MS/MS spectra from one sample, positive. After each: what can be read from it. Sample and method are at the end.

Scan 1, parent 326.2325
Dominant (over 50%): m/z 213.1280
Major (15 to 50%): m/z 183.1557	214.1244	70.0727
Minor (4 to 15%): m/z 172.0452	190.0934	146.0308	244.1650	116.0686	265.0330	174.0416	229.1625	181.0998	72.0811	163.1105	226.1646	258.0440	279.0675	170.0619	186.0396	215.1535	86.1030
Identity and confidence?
Best ion formula, uncertain: C18H32NO4+. Confidence 0.68. tR 1.9 min.
Peak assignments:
  72.0811 = C4H10N+
  163.1105 = C11H15O+ (loss of C7H17NO3)
  213.1280 = C15H17O+ (loss of C3H15NO3)

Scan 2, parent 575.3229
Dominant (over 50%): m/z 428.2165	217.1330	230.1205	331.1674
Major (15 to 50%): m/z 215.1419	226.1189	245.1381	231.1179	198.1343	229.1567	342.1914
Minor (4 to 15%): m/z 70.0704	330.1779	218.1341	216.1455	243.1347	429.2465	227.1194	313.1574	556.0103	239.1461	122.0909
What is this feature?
Best ion formula, uncertain: C26H44N6NaO7+. This ion alone may not settle the call. Confidence 0.71. tR 2.1 min.
Peak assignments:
  230.1205 = C6H17N5NaO3+

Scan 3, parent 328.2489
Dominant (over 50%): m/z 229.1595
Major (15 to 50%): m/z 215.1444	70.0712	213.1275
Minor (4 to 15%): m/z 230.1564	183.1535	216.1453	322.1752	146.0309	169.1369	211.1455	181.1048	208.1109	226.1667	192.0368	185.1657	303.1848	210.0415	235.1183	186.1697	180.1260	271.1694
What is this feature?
Best ion formula, uncertain: C18H34NO4+. Confidence 0.56. tR 2.2 min.
Peak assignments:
  215.1444 = C15H19O+ (loss of C3H15NO3)
  229.1595 = C16H21O+ (loss of C2H13NO3)
  230.1564 = C15H20NO+ (loss of C3H14O3)

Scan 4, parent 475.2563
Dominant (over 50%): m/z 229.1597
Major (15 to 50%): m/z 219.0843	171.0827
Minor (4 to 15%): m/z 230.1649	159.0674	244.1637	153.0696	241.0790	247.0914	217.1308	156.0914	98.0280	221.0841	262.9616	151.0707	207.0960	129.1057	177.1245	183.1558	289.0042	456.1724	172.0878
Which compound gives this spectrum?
Ion C24H35N4O6+, likely [M+H]+ of C24H34N4O6; structure open. This scan alone may not settle the call. Confidence 0.83. tR 2.5 min.
Chance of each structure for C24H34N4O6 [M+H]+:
  CC(C)C(N)C(=O)N1CCCC1C(=O)NC(Cc1ccc(O)cc1)C(=O)N1CCCC1C(=O)O (in silico), p=0.15
  other, p=0.85
Peak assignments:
  151.0707 = C4H11N2O4+
  153.0696 = C12H9+
  159.0674 = C8H7N4+
  177.1245 = C7H17N2O3+
  207.0960 = C7H15N2O5+
  229.1597 = C16H21O+
  241.0790 = C10H13N2O5+
  244.1637 = C11H22N3O3+
  247.0914 = C9H15N2O6+

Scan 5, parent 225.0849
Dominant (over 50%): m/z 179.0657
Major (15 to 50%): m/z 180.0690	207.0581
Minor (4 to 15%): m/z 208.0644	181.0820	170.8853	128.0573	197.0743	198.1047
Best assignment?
Best ion formula, uncertain: C13H10N3O+. The selected precursor is its M+1 isotope peak. tR 3.3 min.

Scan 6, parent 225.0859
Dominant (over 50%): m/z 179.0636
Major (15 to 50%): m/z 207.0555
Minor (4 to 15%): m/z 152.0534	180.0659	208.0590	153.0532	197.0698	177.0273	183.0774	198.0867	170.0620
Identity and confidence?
Best ion formula, uncertain: C13H10N3O+. The selected precursor is its M+1 isotope peak. tR 3.3 min.

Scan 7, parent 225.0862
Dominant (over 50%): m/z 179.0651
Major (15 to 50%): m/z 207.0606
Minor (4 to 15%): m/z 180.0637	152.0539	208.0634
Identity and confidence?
The ion is C13H10N3O+. The selected precursor is its M+1 isotope peak. tR 3.4 min.

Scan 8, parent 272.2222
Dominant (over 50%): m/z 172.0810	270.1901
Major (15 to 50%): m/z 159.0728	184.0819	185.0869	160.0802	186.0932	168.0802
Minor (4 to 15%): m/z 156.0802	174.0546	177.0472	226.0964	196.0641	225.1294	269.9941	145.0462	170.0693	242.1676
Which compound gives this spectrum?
Best ion formula, uncertain: C15H30NO3+. This scan alone may not settle the call. Some main peaks are unassigned, so the spectrum may be mixed. tR 3.6 min.

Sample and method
Organism: Pseudomonas aeruginosa
Acquired on: microTOF LC
Preparation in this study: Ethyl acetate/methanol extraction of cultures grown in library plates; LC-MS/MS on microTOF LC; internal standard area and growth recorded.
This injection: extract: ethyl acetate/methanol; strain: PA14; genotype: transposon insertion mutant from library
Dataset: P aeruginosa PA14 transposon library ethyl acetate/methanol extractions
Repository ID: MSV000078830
